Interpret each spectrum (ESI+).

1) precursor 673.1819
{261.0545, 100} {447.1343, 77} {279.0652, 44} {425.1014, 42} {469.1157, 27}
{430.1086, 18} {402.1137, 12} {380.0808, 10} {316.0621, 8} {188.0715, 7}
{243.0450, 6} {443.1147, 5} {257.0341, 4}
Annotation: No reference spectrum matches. Formula candidates: C38H29N2O10+ (score 0.21, explains 88%). Elutes at 3.4 min.

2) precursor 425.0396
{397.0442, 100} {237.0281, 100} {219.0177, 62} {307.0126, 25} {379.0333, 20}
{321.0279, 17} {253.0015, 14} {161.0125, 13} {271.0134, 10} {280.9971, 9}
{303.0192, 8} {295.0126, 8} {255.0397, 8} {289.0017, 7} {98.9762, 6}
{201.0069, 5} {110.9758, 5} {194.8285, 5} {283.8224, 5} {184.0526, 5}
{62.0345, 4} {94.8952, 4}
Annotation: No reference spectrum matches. Formula candidates: C15H13N4O9S+ (score 0.17, explains 88%). Precursor loses CO to 397.0442, CH2O2 to 379.0333. Elutes at 3.4 min.

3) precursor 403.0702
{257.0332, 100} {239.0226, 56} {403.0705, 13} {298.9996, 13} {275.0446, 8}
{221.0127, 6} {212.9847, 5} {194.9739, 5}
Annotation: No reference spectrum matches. Formula candidates: C17H15N4O6S+ (score 0.09, explains 85%). Elutes at 3.3 min.

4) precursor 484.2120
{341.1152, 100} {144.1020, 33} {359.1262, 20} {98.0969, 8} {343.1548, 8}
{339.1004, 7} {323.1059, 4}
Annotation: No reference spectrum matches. Formula: undetermined. Fragments with one fitting formula: 144.1020 C7H14NO2+, 98.0969 C6H12N+. Elutes at 2.3 min.

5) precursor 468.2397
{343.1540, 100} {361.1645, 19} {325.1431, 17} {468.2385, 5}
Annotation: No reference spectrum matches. Formula candidates: C27H34NO6+ (score 0.29, explains 100%). Elutes at 1.9 min.

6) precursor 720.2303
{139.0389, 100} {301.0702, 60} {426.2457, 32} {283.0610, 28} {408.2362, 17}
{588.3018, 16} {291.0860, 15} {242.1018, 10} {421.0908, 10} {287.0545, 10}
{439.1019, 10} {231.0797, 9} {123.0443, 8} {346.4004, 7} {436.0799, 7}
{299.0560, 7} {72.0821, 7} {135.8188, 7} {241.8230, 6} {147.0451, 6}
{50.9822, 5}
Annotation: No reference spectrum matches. Formula: undetermined. Fragments with one fitting formula: 139.0389 C7H7O3+, 123.0443 C7H7O2+. Elutes at 2.1 min.

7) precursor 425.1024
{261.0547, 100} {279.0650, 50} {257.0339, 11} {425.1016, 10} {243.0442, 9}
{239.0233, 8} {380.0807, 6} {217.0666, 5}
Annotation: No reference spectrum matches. Formula: undetermined. Elutes at 3.4 min.

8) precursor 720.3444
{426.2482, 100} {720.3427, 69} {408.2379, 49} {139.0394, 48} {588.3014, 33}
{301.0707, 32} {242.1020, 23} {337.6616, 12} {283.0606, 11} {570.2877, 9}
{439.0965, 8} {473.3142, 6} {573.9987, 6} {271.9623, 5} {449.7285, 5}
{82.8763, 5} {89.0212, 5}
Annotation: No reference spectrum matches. Formula candidates: C33H54NO16+ (score 0.73, explains 78%). Under C33H54NO16+: assigned ions: 588.3014 C28H46NO12+, 426.2482 C22H36NO7+, 408.2379 C22H34NO6+, 301.0707 C16H13O6+, 283.0606 C16H11O5+, 242.1020 C11H16NO5+, 139.0394 C7H7O3+. Precursor loses C5H8O4 to 588.3014. Elutes at 2.1 min.

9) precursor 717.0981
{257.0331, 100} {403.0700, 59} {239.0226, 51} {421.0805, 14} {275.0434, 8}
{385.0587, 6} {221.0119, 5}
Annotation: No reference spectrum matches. Formula candidates: C18H30N4O24P+ (score 0.21, explains 100%). Elutes at 3.2 min.

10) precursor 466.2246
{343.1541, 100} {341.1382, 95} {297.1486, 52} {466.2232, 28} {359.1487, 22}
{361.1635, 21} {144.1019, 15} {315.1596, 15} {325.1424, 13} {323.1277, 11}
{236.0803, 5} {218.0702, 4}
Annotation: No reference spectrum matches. Formula candidates: C27H32NO6+ (score 0.18, explains 87%). Fragments with one fitting formula: 144.1019 C7H14NO2+. Elutes at 2.0 min.

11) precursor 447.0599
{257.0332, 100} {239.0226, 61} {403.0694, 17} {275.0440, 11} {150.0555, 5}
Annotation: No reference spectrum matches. Formula candidates: C21H20ClN2O3S2+ (score 0.23, explains 81%). Precursor loses CO2 to 403.0694. Elutes at 3.3 min.

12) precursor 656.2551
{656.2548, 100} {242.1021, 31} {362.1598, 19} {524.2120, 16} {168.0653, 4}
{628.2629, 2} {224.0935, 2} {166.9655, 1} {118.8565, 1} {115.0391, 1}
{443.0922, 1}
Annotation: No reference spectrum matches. Formula candidates: C30H42NO15+ (score 0.82, explains 81%). Under C30H42NO15+: fragments: 628.2629 C29H42NO14+, 524.2120 C25H34NO11+, 362.1598 C19H24NO6+, 242.1021 C11H16NO5+, 168.0653 C8H10NO3+, 115.0391 C5H7O3+. Precursor loses C5H8O4 to 524.2120. Elutes at 3.3 min.

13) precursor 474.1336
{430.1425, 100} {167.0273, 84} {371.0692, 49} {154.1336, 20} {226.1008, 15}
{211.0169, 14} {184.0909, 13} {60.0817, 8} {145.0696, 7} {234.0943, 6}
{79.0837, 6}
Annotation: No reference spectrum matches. Formula candidates: C22H24N3O7S+ (score 0.55, explains 85%). The first would be C22H23N3O7S as [M+H]+. Under C22H24N3O7S+: main product ions: 430.1425 C21H24N3O5S+, 371.0692 C18H15N2O5S+, 234.0943 C13H16NOS+, 226.1008 C10H16N3OS+, 211.0169 C8H7N2O3S+, 184.0909 C8H14N3S+, 167.0273 C7H7N2OS+, 154.1336 C8H16N3+, 60.0817 C3H10N+. Precursor loses CO2 to 430.1425. Elutes at 3.5 min.

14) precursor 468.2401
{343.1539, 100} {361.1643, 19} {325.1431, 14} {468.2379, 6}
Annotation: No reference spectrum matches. Formula candidates: C27H34NO6+ (score 0.21, explains 100%). Elutes at 2.3 min.

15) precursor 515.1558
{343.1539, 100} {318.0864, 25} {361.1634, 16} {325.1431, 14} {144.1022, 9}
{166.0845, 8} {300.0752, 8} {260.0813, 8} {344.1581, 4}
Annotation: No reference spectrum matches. Formula candidates: C24H29ClN2NaO7+ (score 0.14, explains 96%). Fragments with one fitting formula: 144.1022 C7H14NO2+. Elutes at 2.3 min.

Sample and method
Species: Microsorum musifolium
Mass spectrometer: Orbitrap Fusion
Setting: botanical garden, adult live plants
Material: leaf
Dataset: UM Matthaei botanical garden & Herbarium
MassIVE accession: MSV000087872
